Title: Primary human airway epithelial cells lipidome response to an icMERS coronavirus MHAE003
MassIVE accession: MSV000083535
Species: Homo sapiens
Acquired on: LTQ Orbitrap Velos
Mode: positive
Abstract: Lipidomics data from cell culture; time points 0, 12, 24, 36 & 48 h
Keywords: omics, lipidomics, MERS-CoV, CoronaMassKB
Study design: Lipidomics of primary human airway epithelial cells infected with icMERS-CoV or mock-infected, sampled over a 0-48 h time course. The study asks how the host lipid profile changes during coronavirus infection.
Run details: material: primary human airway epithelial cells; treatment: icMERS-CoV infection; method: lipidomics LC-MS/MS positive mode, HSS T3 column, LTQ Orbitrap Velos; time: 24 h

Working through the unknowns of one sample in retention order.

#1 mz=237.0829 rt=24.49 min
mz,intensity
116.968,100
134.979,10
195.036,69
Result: Probably not a sample metabolite as such: calcium adduct ion, CaC8H21O3S+. Estimated probability 0.93.

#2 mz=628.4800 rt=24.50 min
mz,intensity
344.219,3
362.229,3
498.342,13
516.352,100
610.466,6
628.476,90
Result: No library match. Tentative formulas, best first: C35H66NO8+ (score 0.38, explains 100%).

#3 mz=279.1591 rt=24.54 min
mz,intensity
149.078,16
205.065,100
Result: Composition C16H23O4+; not identified further. A better scan would help confirm this. Some main peaks are unassigned, so the spectrum may be mixed.

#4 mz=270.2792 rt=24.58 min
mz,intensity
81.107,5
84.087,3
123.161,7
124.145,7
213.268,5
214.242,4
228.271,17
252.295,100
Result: Best ion formula, uncertain: C17H36NO+. A better scan would help confirm this. Some main peaks are unassigned, so the spectrum may be mixed.

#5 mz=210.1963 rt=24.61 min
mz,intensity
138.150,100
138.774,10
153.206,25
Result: Composition C12H24N3+; not identified further. A better scan would help confirm this. Some main peaks are unassigned, so the spectrum may be mixed.

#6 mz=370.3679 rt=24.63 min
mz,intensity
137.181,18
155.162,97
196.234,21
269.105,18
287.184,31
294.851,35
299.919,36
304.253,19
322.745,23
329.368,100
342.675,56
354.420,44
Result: Best ion formula, uncertain: C23H48NO2+. A better scan would help confirm this.

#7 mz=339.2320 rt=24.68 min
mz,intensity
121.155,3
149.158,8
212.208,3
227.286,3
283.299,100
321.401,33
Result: Composition C23H31O2+; not identified further. A better scan would help confirm this. Some main peaks are unassigned, so the spectrum may be mixed.

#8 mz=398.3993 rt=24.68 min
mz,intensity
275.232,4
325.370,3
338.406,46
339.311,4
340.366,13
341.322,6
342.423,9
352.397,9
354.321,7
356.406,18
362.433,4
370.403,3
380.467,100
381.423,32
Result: Best ion formula, uncertain: C25H52NO2+. A better scan would help confirm this. Some main peaks are unassigned, so the spectrum may be mixed.

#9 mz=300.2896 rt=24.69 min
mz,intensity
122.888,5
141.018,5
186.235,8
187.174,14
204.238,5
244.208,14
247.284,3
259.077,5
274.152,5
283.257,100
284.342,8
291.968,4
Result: Best ion formula, uncertain: C18H38NO2+. Some main peaks are unassigned, so the spectrum may be mixed.

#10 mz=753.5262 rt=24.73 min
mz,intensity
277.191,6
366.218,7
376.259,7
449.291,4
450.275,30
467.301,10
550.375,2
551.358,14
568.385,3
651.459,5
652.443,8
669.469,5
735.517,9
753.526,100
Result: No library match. Tentative formulas, best first: C41H73N2O10+ (score 0.09, explains 100%). Losses from the precursor: H2O to 735.517.

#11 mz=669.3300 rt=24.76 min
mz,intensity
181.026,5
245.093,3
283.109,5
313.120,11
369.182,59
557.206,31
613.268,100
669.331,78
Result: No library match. Tentative formulas, best first: C41H46N2NaO5+ (score 0.23, explains 100%). Losses from the precursor: C4H8 to 613.268.

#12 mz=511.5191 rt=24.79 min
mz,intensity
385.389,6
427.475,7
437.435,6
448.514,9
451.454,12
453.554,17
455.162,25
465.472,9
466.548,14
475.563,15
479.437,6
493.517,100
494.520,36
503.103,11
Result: Best ion formula, uncertain: C32H67N2O2+. A better scan would help confirm this.

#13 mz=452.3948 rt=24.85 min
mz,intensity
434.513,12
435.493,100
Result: Best ion formula, uncertain: C24H54NO6+. A better scan would help confirm this. Some main peaks are unassigned, so the spectrum may be mixed.

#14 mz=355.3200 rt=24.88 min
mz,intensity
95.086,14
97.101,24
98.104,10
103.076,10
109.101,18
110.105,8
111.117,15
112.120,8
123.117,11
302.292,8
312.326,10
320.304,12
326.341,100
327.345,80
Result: Best ion formula, uncertain: C22H43O3+. A better scan would help confirm this.

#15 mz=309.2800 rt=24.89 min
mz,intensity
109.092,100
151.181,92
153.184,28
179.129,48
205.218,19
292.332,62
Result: Best ion formula, uncertain: C20H37O2+. A better scan would help confirm this. Some main peaks are unassigned, so the spectrum may be mixed.

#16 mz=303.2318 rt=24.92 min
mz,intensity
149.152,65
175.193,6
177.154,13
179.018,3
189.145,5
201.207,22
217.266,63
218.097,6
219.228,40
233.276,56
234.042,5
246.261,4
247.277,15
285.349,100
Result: Best ion formula, uncertain: C20H31O2+. A better scan would help confirm this. Some main peaks are unassigned, so the spectrum may be mixed.

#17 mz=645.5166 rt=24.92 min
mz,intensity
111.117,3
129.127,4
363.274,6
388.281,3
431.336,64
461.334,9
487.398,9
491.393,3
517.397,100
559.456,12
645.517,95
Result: Reads as inorganic or metal-containing ion. A better scan would help confirm this. Estimated probability 0.59.

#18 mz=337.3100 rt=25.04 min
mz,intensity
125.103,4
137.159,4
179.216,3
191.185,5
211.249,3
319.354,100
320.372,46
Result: Composition C22H41O2+; not identified further. A better scan would help confirm this. Some main peaks are unassigned, so the spectrum may be mixed.

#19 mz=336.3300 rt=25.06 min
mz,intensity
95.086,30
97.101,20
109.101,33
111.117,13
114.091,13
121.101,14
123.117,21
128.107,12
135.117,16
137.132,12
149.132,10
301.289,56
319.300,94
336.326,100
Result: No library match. Formula: undetermined. By mass alone: 135.117 C10H15+, 123.117 C9H15+, 121.101 C9H13+, 111.117 C8H15+, 109.101 C8H13+, 97.101 C7H13+, 95.086 C7H11+.

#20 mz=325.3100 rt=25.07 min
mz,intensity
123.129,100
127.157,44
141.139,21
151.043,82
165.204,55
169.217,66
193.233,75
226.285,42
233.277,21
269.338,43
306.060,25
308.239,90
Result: Best ion formula, uncertain: C21H41O2+. A better scan would help confirm this. Some main peaks are unassigned, so the spectrum may be mixed.

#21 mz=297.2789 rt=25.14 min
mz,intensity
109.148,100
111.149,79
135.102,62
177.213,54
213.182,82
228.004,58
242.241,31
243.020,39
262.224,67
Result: Composition C19H37O2+; not identified further. A better scan would help confirm this. Some main peaks are unassigned, so the spectrum may be mixed.

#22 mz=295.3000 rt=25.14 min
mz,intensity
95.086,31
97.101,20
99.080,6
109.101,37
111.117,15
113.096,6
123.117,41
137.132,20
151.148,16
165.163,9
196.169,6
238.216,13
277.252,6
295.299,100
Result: Best ion formula, uncertain: C20H39O+. Estimated probability 0.90.
Fragment ions: 95.086 = C7H11+ | 97.101 = C7H13+ | 99.080 = C6H11O+ | 109.101 = C8H13+ | 111.117 = C8H15+ | 113.096 = C7H13O+ | 123.117 = C9H15+ | 137.132 = C10H17+ | 151.148 = C11H19+ | 165.163 = C12H21+ | 295.299 = precursor

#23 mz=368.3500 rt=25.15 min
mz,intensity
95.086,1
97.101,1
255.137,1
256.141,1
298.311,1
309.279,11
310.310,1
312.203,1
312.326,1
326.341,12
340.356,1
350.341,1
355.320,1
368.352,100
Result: Best ion formula, uncertain: C23H46NO2+. Estimated probability 0.79.
Fragment ions: 95.086 = C7H11+ | 97.101 = C7H13+ | 298.311 = C19H40NO+ loss of C4H6O | 309.279 = C20H37O2+ loss of C3H9N | 310.310 = C20H40NO+ loss of C3H6O | 312.326 = C20H42NO+ loss of C3H4O | 326.341 = C21H44NO+ loss of C2H2O | 340.356 = C22H46NO+ loss of CO | 350.341 = C23H44NO+ loss of H2O | 368.352 = precursor

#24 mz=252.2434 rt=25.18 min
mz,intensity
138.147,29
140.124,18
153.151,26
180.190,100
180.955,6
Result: Composition C15H30N3+; not identified further. A better scan would help confirm this. Some main peaks are unassigned, so the spectrum may be mixed.

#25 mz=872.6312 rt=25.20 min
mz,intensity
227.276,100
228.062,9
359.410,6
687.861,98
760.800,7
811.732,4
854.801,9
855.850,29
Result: Best ion formula, uncertain: C44H90NO15+. A better scan would help confirm this. Some main peaks are unassigned, so the spectrum may be mixed.

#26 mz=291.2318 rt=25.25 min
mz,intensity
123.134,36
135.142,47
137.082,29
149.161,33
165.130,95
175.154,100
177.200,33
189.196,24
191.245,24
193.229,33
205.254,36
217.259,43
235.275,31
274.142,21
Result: Composition C19H31O2+; not identified further. A better scan would help confirm this. Some main peaks are unassigned, so the spectrum may be mixed.

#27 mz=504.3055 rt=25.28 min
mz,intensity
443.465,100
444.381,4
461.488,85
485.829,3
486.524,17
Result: Composition C23H48NNaO7P+; not identified further. A better scan would help confirm this. Some main peaks are unassigned, so the spectrum may be mixed.

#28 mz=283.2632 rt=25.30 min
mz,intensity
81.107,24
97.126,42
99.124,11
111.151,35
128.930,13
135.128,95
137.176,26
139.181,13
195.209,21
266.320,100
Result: Composition C18H35O2+; not identified further. A better scan would help confirm this. Some main peaks are unassigned, so the spectrum may be mixed.

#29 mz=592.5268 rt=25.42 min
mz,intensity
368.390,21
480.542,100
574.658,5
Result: Reads as inorganic or metal-containing ion. Estimated probability 0.65.
